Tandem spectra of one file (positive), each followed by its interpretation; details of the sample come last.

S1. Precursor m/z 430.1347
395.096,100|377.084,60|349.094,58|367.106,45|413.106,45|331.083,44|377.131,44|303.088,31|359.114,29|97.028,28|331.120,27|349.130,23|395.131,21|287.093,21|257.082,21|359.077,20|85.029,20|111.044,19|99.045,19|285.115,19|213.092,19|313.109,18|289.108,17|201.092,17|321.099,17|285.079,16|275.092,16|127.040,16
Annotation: C18H24NO11+; most likely C18H20O11 as [M+NH4]+. No structure assigned. Elutes at 82 s.

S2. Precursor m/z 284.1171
115.039,100 C5H7O3+|175.060,29 C7H11O5+|129.055,22 C6H9O3+|75.044,10 C3H7O2+|239.059,10 C8H15O6S+ (C2H7N lost)|101.024,8 C4H5O3+|83.013,8 C4H3O2+
Annotation: Best ion formula, uncertain: C10H22NO6S+. Elutes at 78 s.

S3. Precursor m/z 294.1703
294.171,100 C16H24NO4+ precursor|276.122,5|277.118,3|276.087,3|276.161,2 C16H22NO3+ (H2O lost)|234.113,2 C13H16NO3+ (C3H8O lost)|85.029,2 C4H5O2+|99.044,1 C5H7O2+|125.060,1 C7H9O2+|277.145,1|162.091,1 C10H12NO+|150.091,1 C9H12NO+|101.060,1 C5H9O2+|249.124,1|111.044,1 C6H7O2+|113.060,1 C6H9O2+|259.134,1 C16H19O3+ (H2O + NH3 lost)|153.055,1 C8H9O3+|230.082,1|202.087,1|167.070,1 C9H11O3+|138.055,1 C7H8NO2+|206.081,1 C11H12NO3+ (C5H12O lost)|95.049,1 C6H7O+|258.112,1|100.112,1 C6H14N+|140.070,1 C7H10NO2+|151.076,1 C9H11O2+
Annotation: Best ion formula, uncertain: C16H24NO4+. Elutes at 81 s.

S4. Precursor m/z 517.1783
130.050,100 C5H8NO3+|259.092,74 C10H15N2O6+|168.066,71 C8H10NO3+|196.061,56 C9H10NO4+|84.045,54 C4H6NO+|213.087,54 C9H13N2O4+|241.083,46 C10H13N2O5+|102.055,39 C4H8NO2+|147.076,38 C5H11N2O3+|471.170,27|150.055,24 C8H8NO2+|499.166,23|122.060,21 C7H8NO+|342.130,20 C14H20N3O7+|195.078,20|453.161,19 C19H25N4O9+ (CH2O2 + H2O lost)|388.135,17 C15H22N3O9+|214.071,15 C9H12NO5+|85.028,15 C4H5O2+|97.028,14 C5H5O2+|454.146,12 C19H24N3O10+ (CH5NO2 lost)|325.105,12 C17H15N3O4+•|126.055,11 C6H8NO2+|111.045,11 C6H7O2+|83.050,10 C5H7O+|482.139,9|324.119,9 C14H18N3O6+|276.119,8 C10H18N3O6+
Annotation: Best ion formula, uncertain: C20H29N4O12+. Class: Carboxylic acids and derivatives. Elutes at 62 s.

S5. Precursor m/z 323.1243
323.125,100 C15H19N2O6+ precursor|305.114,31 C15H17N2O5+ (H2O lost)|305.150,10|277.119,9 C14H17N2O4+ (CH2O2 lost)|291.098,8 C14H15N2O5+ (CH4O lost)|287.102,7 C15H15N2O4+ (2 H2O lost)|259.109,5 C14H15N2O3+ (CH2O2 + H2O lost)|279.135,5 C14H19N2O4+ (CO2 lost)|160.061,5 C6H10NO4+|261.124,5 C14H17N2O3+ (CH2O3 lost)|306.101,5|101.060,4 C5H9O2+|129.019,4 C5H5O4+|95.049,4 C6H7O+|306.140,4|87.044,4 C4H7O2+|111.044,3 C6H7O2+|85.029,3 C4H5O2+|97.029,3 C5H5O2+|99.044,3 C5H7O2+|234.113,3 C13H16NO3+ (C2H3NO3 lost)|93.070,3 C7H9+|263.102,3 C13H15N2O4+ (C2H4O2 lost)|260.093,3 C14H14NO4+ (CH5NO2 lost)|130.086,3 C6H12NO2+|216.102,3 C13H14NO2+|130.022,3|288.088,3
Annotation: C15H19N2O6+; most likely C15H18N2O6 as [M+H]+. No structure assigned. Elutes at 72 s.

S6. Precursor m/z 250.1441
250.144,100 C14H20NO3+ precursor|232.098,5|126.055,4 C6H8NO2+|232.135,4|204.102,4 C12H14NO2+ (C2H6O lost)|111.044,3 C6H7O2+|140.071,3 C7H10NO2+|206.118,3 C12H16NO2+ (C2H4O lost)|218.103,3|141.055,2 C7H9O3+|98.061,2 C5H8NO+|168.066,2 C8H10NO3+ (C6H10 lost)|204.138,2|232.117,2|222.113,2 C12H16NO3+ (C2H4 lost)|182.082,2 C9H12NO3+ (C5H8 lost)|113.060,1 C6H9O2+|190.086,1 C11H12NO2+ (C3H8O lost)|84.045,1 C4H6NO+|138.055,1 C7H8NO2+|200.092,1|143.071,1 C7H11O3+|176.107,1 C11H14NO+ (C3H6O2 lost)|190.123,1 C12H16NO+ (C2H4O2 lost)|155.070,1 C8H11O3+ (C6H9N lost)|161.081,1|232.060,1|197.081,1
Annotation: Best ion formula, uncertain: C14H20NO3+. Elutes at 77 s.

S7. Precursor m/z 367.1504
230.082,100 C13H12NO3+|229.098,62 C13H13N2O2+|247.108,61 C13H15N2O3+|367.151,56 C17H23N2O7+ precursor|144.081,49 C10H10N+|156.081,42 C11H10N+|202.087,39 C12H12NO2+|188.071,38 C11H10NO2+|332.114,32 C17H18NO6+ (H2O + NH3 lost)|184.076,30 C12H10NO+|170.060,25 C11H8NO+|258.113,22 C15H16NO3+|350.125,19 C17H20NO7+ (NH3 lost)|130.065,18 C9H8N+|254.082,18 C15H12NO3+|182.060,16 C12H8NO+|349.140,14 C17H21N2O6+ (H2O lost)|168.081,14 C12H10N+|212.071,14|314.103,12 C17H16NO5+ (2 H2O + NH3 lost)|276.123,12 C15H18NO4+ (C2H5NO3 lost)|331.129,12 C17H19N2O5+ (2 H2O lost)|205.098,11 C11H13N2O2+|271.109,10 C15H15N2O3+ (C2H8O4 lost)|160.076,10 C10H10NO+|296.092,8 C17H14NO4+ (H9NO3 lost)|349.102,8|284.092,8 C16H14NO4+ (CH9NO3 lost)
Annotation: [M+H]+ of C17H22N2O7; probably 1-beta-D-Glucopyranosyl-L-tryptophan, NC(Cc1cn(C2OC(CO)C(O)C(O)C2O)c2ccccc12)C(=O)O or a near isomer. Elutes at 79 s.
Structure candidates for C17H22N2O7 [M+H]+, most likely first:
- Tryptophan 2-C-mannoside, NC(Cc1c(C2OC(CO)C(O)C(O)C2O)[nH]c2ccccc12)C(=O)O 30%
- O=C(O)C1Cc2c([nH]c3ccccc23)C(C(O)C(O)C(O)C(O)CO)N1 12%
- 1-beta-D-Glucopyranosyl-L-tryptophan, NC(Cc1cn(C2OC(CO)C(O)C(O)C2O)c2ccccc12)C(=O)O 10%
- other 48%

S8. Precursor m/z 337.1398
337.141,100 C16H21N2O6+ precursor|319.130,36 C16H19N2O5+ (H2O lost)|319.166,17|319.092,8|320.118,7|301.117,6|291.097,4|273.122,4 C12H19NO6+•|275.139,4 C15H19N2O3+ (CH2O3 lost)|291.133,4 C15H19N2O4+ (CH2O2 lost)|95.049,3 C6H7O+|277.120,3|305.115,3|99.044,3 C5H7O2+|109.065,3 C7H9O+|302.107,3|111.044,3 C6H7O2+|83.049,3 C5H7O+|173.072,3 C10H9N2O+|110.060,3 C6H8NO+|105.070,3 C8H9+|85.029,3 C4H5O2+|185.096,3 C13H13O+|320.158,3|273.088,3|247.109,3 C13H15N2O3+ (C3H6O3 lost)|138.055,2 C7H8NO2+|121.065,2 C8H9O+
Annotation: Composition C16H21N2O6+; not identified further. This scan alone may not settle the call. Elutes at 76 s.

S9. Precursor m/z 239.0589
115.039,100 C5H7O3+|75.044,21 C3H7O2+|129.055,12 C6H9O3+|83.013,11 C4H3O2+|89.060,11 C4H9O2+|101.024,10 C4H5O3+|175.061,6 C7H11O5+ (CH4OS lost)|133.086,5 C6H13O3+
Annotation: Best ion formula, uncertain: C8H15O6S+. Elutes at 63 s.

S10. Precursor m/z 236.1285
236.129,100 C13H18NO3+ precursor|218.118,8 C13H16NO2+ (H2O lost)|159.065,3|218.083,3|190.086,2 C11H12NO2+ (C2H6O lost)|190.123,2 C12H16NO+ (CH2O2 lost)|162.091,2 C10H12NO+ (C3H6O2 lost)|208.024,2|176.108,2 C11H14NO+ (C2H4O2 lost)|192.103,1 C11H14NO2+ (C2H4O lost)|140.071,1 C7H10NO2+ (C6H8O lost)|129.055,1 C6H9O3+|113.060,1 C6H9O2+|176.072,1 C10H10NO2+ (C3H8O lost)|111.044,1 C6H7O2+|141.055,1 C7H9O3+ (C6H9N lost)|147.066,1|138.056,1 C7H8NO2+ (C6H10O lost)|183.102,1 C10H15O3+ (C3H3N lost)|200.108,1 C13H14NO+ (2 H2O lost)|97.029,1 C5H5O2+|88.076,1 C4H10NO+|126.055,1 C6H8NO2+|174.129,1 C12H16N+ (CH2O3 lost)|101.060,1 C5H9O2+|178.087,1 C10H12NO2+ (C3H6O lost)|218.156,1|120.081,1 C8H10N+
Annotation: C13H18NO3+; most likely C13H17NO3 as [M+H]+. No structure assigned. Elutes at 74 s.

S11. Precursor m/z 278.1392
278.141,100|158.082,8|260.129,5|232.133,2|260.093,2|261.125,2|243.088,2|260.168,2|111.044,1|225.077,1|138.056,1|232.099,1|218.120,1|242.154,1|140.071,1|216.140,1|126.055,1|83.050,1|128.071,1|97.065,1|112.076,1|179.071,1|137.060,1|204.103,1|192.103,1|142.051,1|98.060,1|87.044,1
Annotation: Mass differences fit H2O to 260.129, CH2O2 to 232.133. Tentative formulas, best first: C15H20NO4+, score 0.94. If right, neutral C15H19NO4, [M+H]+. Assuming C15H20NO4+: fragment formulas: 260.129 C15H18NO3+, 232.133 C14H18NO2+, 204.103 C12H14NO2+, 179.071 C10H11O3+, 158.082 C7H12NO3+, 142.051 C6H8NO3+, 140.071 C7H10NO2+, 138.056 C7H8NO2+, 137.060 C8H9O2+, 128.071 C6H10NO2+, 126.055 C6H8NO2+, 112.076 C6H10NO+, 111.044 C6H7O2+, 98.060 C5H8NO+, 97.065 C6H9O+, 87.044 C4H7O2+, 83.050 C5H7O+. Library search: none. Elutes at 70 s.

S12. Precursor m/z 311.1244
311.125,100 C14H19N2O6+ precursor|293.114,43 C14H17N2O5+ (H2O lost)|293.155,17|275.103,11 C14H15N2O4+ (2 H2O lost)|265.119,10 C13H17N2O4+ (CH2O2 lost)|294.095,9|247.107,7 C13H15N2O3+ (CH2O2 + H2O lost)|249.124,7 C13H17N2O3+ (CH2O3 lost)|122.072,5|276.087,5 C14H14NO5+ (H2O + NH3 lost)|294.140,5|95.049,5 C6H7O+|248.093,4 C13H14NO4+ (CH5NO2 lost)|86.097,4 C5H12N+|206.081,4 C11H12NO3+|266.104,4|123.080,4 C8H11O+|99.044,4 C5H7O2+|275.137,4|205.098,4 C11H13N2O2+|251.104,4 C12H15N2O4+ (C2H4O2 lost)|110.060,4 C6H8NO+|124.076,4 C7H10NO+|126.055,3 C6H8NO2+|136.076,3 C8H10NO+|163.076,3 C10H11O2+|125.060,3 C7H9O2+|232.098,3 C13H14NO3+ (CH5NO3 lost)
Annotation: C14H19N2O6+; most likely C14H18N2O6 as [M+H]+. No structure assigned. Elutes at 70 s.

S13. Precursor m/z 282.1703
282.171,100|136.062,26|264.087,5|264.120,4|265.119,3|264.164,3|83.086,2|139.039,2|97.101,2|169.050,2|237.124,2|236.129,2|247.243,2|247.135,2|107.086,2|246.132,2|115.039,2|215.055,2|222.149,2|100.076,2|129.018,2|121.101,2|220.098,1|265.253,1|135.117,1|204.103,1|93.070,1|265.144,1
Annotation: Best ion formula, uncertain: C15H24NO4+. Elutes at 74 s.

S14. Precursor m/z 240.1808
116.042,100|115.039,79 C5H7O3+|195.123,44 C8H19O5+ (C2H7N lost)|75.044,27 C3H7O2+|89.060,24 C4H9O2+|130.058,15|133.086,14|76.048,13|83.013,11 C4H3O2+|101.023,10 C4H5O3+|102.027,9|84.016,8|176.063,8|129.055,8 C6H9O3+
Annotation: C10H26NO5+; most likely C10H22O5 as [M+NH4]+. No structure assigned. Elutes at 78 s.

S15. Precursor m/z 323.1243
307.128,100|306.102,75|306.142,45|112.051,34|83.049,34 C5H7O+|111.044,33 C6H7O2+|307.093,32 C14H15N2O6+ (CH4 lost)|279.134,27 C14H19N2O4+ (CO2 lost)|99.044,26 C5H7O2+|261.124,25 C14H17N2O3+ (CH2O3 lost)|138.128,23 C9H16N+|101.060,22 C5H9O2+|95.049,21 C6H7O+|85.029,21 C4H5O2+|152.070,21 C8H10NO2+|288.125,20|151.076,20 C9H11O2+|279.098,20 C13H15N2O5+ (C2H4O lost)|278.143,20|260.092,20 C14H14NO4+ (CH5NO2 lost)|113.060,20 C6H9O2+|307.158,19|110.060,19 C6H8NO+|278.106,19|137.060,19 C8H9O2+|147.080,19 C10H11O+|123.044,18 C7H7O2+|138.055,18 C7H8NO2+
Annotation: Best ion formula, uncertain: C15H19N2O6+. This scan alone may not settle the call. Elutes at 72 s.

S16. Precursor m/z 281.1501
281.152,100 C14H21N2O4+ precursor|263.140,18 C14H19N2O3+ (H2O lost)|245.130,13 C14H17N2O2+ (2 H2O lost)|263.104,9|147.092,3 C9H11N2+|235.111,3|134.097,3 C9H12N+|264.123,2 C14H18NO4+ (NH3 lost)|245.096,2|123.079,2|111.044,2 C6H7O2+|83.049,2 C5H7O+|264.089,2|127.039,2 C6H7O3+|237.125,2|109.065,2 C7H9O+|85.029,2 C4H5O2+|119.086,1 C9H11+|203.108,1 C13H15O2+ (CH6N2O2 lost)|125.060,1 C7H9O2+|93.070,1 C7H9+|161.096,1 C11H13O+|219.115,1|217.098,1 C12H13N2O2+ (C2H8O2 lost)|97.028,1 C5H5O2+|220.097,1 C12H14NO3+ (C2H7NO lost)|175.112,1 C12H15O+|133.065,1 C9H9O+
Annotation: Best ion formula, uncertain: C14H21N2O4+. Elutes at 70 s.

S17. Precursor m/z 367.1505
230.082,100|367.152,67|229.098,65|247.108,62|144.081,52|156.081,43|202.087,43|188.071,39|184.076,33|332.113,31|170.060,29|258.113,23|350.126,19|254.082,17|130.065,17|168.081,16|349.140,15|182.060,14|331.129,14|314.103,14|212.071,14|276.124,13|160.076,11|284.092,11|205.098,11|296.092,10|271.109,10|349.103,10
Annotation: Mass differences fit H2O to 349.140, H2O + NH3 to 332.113, 2 H2O to 331.129, C6H10O5 to 205.098. Tentative formulas, best first: C17H23N2O7+, score 0.94. If right, neutral C17H22N2O7, [M+H]+. Assuming C17H23N2O7+: fragment formulas: 349.140 C17H21N2O6+, 332.113 C17H18NO6+, 331.129 C17H19N2O5+, 314.103 C17H16NO5+, 296.092 C17H14NO4+, 284.092 C16H14NO4+, 276.124 C15H18NO4+, 271.109 C15H15N2O3+, 258.113 C15H16NO3+, 254.082 C15H12NO3+, 247.108 C13H15N2O3+, 230.082 C13H12NO3+, 229.098 C13H13N2O2+, 205.098 C11H13N2O2+, 202.087 C12H12NO2+, 188.071 C11H10NO2+, 184.076 C12H10NO+, 182.060 C12H8NO+, 170.060 C11H8NO+, 168.081 C12H10N+, 160.076 C10H10NO+, 156.081 C11H10N+, 144.081 C10H10N+, 130.065 C9H8N+. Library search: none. Elutes at 67 s.

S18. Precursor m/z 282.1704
282.171,100 C15H24NO4+ precursor|264.122,5|265.117,4|264.087,3|264.163,3|237.124,2|215.056,2|97.101,2 C7H13+|100.076,2 C5H10NO+|169.050,2 C8H9O4+|236.129,2 C13H18NO3+ (C2H6O lost)|95.086,2 C7H11+|83.086,2 C6H11+|129.018,1 C5H5O4+|246.112,1|81.070,1 C6H9+|110.060,1 C6H8NO+|236.092,1|121.101,1 C9H13+|139.040,1 C7H7O3+|107.086,1 C8H11+|219.138,1 C14H19O2+ (CH5NO2 lost)|265.146,1|135.117,1 C10H15+|247.242,1|220.097,1 C12H14NO3+ (C3H10O lost)|150.078,1|222.114,1 C12H16NO3+ (C3H8O lost)
Annotation: Composition C15H24NO4+; not identified further. This scan alone may not settle the call. Elutes at 81 s.

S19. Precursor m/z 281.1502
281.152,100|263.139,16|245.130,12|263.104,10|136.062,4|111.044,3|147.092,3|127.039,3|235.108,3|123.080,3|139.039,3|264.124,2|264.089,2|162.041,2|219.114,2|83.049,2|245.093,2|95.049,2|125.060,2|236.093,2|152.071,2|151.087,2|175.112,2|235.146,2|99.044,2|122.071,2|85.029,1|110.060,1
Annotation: Mass differences fit NH3 to 264.124, H2O to 263.139, 2 H2O to 245.130, C2H6O to 235.108. Low-mass fragments fit 152.071 C8H10NO2+, 151.087 C8H11N2O+, 147.092 C9H11N2+, 139.039 C7H7O3+, 136.062 C5H6N5+, 127.039 C6H7O3+, 125.060 C7H9O2+, 122.071 C6H8N3+, 111.044 C6H7O2+, 110.060 C6H8NO+, 99.044 C5H7O2+, 95.049 C6H7O+, 85.029 C4H5O2+, 83.049 C5H7O+. Formula: undetermined. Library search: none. Elutes at 61 s.

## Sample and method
Source given for the study: environmental samples
Mass spectrometer: Q Exactive
Study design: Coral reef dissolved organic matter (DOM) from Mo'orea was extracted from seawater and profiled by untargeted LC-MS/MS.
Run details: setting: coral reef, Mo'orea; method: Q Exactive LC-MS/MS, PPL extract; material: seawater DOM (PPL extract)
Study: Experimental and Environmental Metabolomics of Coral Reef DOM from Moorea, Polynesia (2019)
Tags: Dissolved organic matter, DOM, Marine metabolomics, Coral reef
